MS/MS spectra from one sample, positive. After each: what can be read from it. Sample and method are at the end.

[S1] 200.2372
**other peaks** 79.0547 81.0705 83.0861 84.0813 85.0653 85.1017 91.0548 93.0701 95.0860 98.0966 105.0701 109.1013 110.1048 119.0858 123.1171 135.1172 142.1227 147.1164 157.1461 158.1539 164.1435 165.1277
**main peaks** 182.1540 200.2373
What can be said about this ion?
Best ion formula, uncertain: C13H30N+. This spectrum alone may not be enough to confirm it. Eluted at 9.0 min.

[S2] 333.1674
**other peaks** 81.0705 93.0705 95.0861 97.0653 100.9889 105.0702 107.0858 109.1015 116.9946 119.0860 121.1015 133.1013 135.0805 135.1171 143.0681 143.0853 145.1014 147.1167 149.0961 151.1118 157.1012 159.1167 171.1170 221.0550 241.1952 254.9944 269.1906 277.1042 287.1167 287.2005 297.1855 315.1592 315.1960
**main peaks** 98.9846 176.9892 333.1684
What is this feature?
Likely formula C17H26O5 ([M+Na]+, ion C17H26NaO5+). This ion alone may not settle the call. (p = 0.78). Eluted at 9.0 min.

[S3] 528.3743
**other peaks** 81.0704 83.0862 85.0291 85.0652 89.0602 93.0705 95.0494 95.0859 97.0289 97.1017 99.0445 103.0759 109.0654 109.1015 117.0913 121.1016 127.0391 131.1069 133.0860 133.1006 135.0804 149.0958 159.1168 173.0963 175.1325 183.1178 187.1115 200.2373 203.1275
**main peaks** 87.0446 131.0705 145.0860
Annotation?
Likely formula C25H50O10 ([M+NH4]+, ion C25H54NO10+). (p = 0.81). Eluted at 9.1 min.
Fragment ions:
- 85.0291: C4H5O2+
- 87.0446: C4H7O2+
- 117.0913: C6H13O2+
- 131.0705: C6H11O3+
- 145.0860: C7H13O3+

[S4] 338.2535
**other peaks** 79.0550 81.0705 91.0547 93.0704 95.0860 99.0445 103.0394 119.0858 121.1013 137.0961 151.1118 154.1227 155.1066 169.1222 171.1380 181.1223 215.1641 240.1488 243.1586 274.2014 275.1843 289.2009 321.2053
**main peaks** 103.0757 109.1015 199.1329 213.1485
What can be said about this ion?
Likely formula C16H32O6 ([M+NH4]+, ion C16H36NO6+). Much of the strong signal is not assigned to this ion. Eluted at 9.1 min.

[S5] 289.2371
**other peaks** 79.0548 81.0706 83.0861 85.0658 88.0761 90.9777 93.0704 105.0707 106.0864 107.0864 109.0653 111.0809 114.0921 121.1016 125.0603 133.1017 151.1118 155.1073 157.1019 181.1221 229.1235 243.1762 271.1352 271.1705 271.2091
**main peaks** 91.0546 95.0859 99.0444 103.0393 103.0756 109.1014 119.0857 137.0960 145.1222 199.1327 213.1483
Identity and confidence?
Best ion formula, uncertain: C16H33O4+. Eluted at 9.1 min.

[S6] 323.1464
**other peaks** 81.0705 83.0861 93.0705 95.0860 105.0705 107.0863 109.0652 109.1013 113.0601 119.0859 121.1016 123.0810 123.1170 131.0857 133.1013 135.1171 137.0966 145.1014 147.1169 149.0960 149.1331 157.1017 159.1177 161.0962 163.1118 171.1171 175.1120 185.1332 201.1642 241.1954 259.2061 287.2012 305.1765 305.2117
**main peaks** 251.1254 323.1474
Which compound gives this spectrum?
Likely formula C15H24O6 ([M+Na]+, ion C15H24NaO6+). (p = 0.78). Eluted at 9.2 min.
Fragment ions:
- 81.0705: C6H9+
- 83.0861: C6H11+
- 93.0705: C7H9+
- 95.0860: C7H11+
- 105.0705: C8H9+
- 107.0863: C8H11+
- 109.0652: C7H9O+
- 109.1013: C8H13+
- 113.0601: C6H9O2+
- 119.0859: C9H11+
- 121.1016: C9H13+
- 123.0810: C8H11O+
- 123.1170: C9H15+
- 131.0857: C10H11+
- 133.1013: C10H13+
- 135.1171: C10H15+
- 137.0966: C9H13O+
- 145.1014: C11H13+
- 147.1169: C11H15+
- 149.0960: C10H13O+
- 149.1331: C11H17+
- 157.1017: C12H13+
- 159.1177: C12H15+
- 161.0962: C11H13O+
- 163.1118: C11H15O+
- 171.1171: C13H15+
- 175.1120: C12H15O+
- 185.1332: C14H17+
- 251.1254: C12H20NaO4+ loss of C3H4O2
- 323.1474: C15H24NaO6+ (precursor)

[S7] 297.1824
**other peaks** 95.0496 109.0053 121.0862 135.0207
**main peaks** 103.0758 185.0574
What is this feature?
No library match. Tentative formulas, best first: C13H30O5P+, score 0.40. By mass alone: 103.0758 C5H11O2+. Eluted at 9.2 min.

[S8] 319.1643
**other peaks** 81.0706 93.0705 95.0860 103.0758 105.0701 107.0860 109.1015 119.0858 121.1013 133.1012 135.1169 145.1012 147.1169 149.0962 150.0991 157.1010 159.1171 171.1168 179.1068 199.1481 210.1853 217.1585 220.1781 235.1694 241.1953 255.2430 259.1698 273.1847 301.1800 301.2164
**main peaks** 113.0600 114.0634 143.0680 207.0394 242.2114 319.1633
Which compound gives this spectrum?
Best ion formula, uncertain: C17H23N2O4+. This spectrum alone may not be enough to confirm it. Eluted at 9.2 min.

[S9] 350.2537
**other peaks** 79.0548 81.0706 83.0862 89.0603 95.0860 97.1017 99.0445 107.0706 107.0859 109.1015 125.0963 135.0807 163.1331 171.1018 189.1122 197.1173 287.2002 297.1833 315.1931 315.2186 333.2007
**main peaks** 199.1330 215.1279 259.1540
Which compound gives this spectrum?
Ion formula C17H36NO6+; adduct and structure open. Much of the strong signal is not assigned to this ion. Eluted at 9.3 min.

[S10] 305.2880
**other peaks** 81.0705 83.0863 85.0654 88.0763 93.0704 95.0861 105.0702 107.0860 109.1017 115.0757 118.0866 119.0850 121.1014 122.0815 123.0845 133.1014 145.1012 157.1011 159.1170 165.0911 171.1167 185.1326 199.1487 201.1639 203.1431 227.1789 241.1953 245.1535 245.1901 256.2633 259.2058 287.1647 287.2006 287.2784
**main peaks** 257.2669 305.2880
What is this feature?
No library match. No confident formula. By mass alone: 105.0702 C8H9+, 95.0861 C7H11+, 93.0704 C7H9+, 88.0763 C4H10NO+, 85.0654 C5H9O+, 83.0863 C6H11+, 81.0705 C6H9+. Eluted at 9.3 min.

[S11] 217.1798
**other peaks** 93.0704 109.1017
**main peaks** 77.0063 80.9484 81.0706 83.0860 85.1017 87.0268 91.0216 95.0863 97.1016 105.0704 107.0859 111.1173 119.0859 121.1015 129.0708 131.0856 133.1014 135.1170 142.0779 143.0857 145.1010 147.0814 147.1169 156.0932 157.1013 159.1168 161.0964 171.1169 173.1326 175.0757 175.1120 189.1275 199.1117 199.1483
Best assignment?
Best ion formula, uncertain: C12H25O3+. This spectrum alone may not be enough to confirm it. Eluted at 9.3 min.

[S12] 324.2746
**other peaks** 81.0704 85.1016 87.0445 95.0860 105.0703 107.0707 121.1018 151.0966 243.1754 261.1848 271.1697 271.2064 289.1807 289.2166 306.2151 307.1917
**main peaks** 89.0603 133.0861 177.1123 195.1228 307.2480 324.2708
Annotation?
Likely CCCCCCCCOCCOCCOCCOCCO (C16H34O5, [M+NH4]+). (p = 0.72). Eluted at 9.4 min.
Possible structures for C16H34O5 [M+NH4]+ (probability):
- CCCCCCCCOCCOCCOCCOCCO, p=72%
- other, p=28%
Fragment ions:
- 89.0603: C4H9O2+
- 107.0707: C4H11O3+
- 133.0861: C6H13O3+
- 151.0966: C6H15O4+
- 177.1123: C8H17O4+
- 195.1228: C8H19O5+
- 307.2480: C16H35O5+ loss of NH3

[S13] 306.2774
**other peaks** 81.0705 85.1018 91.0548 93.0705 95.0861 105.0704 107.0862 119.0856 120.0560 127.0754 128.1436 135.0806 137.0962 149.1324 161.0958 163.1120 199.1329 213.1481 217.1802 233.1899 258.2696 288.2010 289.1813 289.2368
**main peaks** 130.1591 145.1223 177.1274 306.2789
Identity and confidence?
Likely formula C20H35NO ([M+H]+, ion C20H36NO+). (p = 0.70). Eluted at 9.4 min.
Possible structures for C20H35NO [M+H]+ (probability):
- 2-tert-butyl-6-[(dibutylamino)methyl]-4-methylphenol, CCCCN(CCCC)Cc1cc(C)cc(C(C)(C)C)c1O, p=33%
- 2-tert-butyl-4-[(dibutylamino)methyl]-6-methylphenol, CCCCN(CCCC)Cc1cc(C)c(O)c(C(C)(C)C)c1, p=4%
- other, p=63%
Fragment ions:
- 130.1591: C8H20N+
- 177.1274: C12H17O+
- 306.2789: C20H36NO+ (precursor)

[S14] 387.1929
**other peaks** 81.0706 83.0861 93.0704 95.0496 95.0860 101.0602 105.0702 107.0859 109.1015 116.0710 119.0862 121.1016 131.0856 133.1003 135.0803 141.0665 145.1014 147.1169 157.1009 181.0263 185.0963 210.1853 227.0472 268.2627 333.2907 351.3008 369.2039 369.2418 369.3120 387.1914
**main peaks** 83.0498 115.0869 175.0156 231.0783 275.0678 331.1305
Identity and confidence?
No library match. No confident formula. Neutral losses: C4H8 to 331.1305. By mass alone: 115.0869 C5H11N2O+, 101.0602 C5H9O2+, 83.0498 C5H7O+. Eluted at 9.4 min.

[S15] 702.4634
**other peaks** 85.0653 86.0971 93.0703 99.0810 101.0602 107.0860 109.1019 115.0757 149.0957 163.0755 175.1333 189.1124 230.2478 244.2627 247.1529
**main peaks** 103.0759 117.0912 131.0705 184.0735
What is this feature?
Likely formula C33H64O14 ([M+NH4]+, ion C33H68NO14+). (p = 0.88). Eluted at 9.4 min.
Fragment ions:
- 103.0759: C5H11O2+
- 117.0912: C6H13O2+
- 131.0705: C6H11O3+
- 184.0735: C9H12O4+•
- 189.1124: C9H17O4+

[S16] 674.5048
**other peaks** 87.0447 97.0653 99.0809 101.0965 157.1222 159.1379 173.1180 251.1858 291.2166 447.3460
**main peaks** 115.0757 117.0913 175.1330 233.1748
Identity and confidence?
Likely PPG (11), CC(O)COC(C)COC(C)COC(C)COC(C)COC(C)COC(C)COC(C)COC(C)COC(C)COC(C)CO (C33H68O12, [M+NH4]+). (p = 0.71). Eluted at 9.5 min.
Possible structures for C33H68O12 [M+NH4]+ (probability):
- PPG (11), CC(O)COC(C)COC(C)COC(C)COC(C)COC(C)COC(C)COC(C)COC(C)COC(C)COC(C)CO, p=71%
- other, p=29%
Fragment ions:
- 99.0809: C6H11O+
- 101.0965: C6H13O+
- 115.0757: C6H11O2+
- 117.0913: C6H13O2+
- 175.1330: C9H19O3+
- 233.1748: C12H25O4+

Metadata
Source given for the study: environmental samples
MS platform: Q Exactive
Preparation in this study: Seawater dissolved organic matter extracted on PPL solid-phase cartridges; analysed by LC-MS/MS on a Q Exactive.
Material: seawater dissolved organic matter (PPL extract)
Extract: PPL solid phase extraction
Setting: coastal survey (SMART)
Study: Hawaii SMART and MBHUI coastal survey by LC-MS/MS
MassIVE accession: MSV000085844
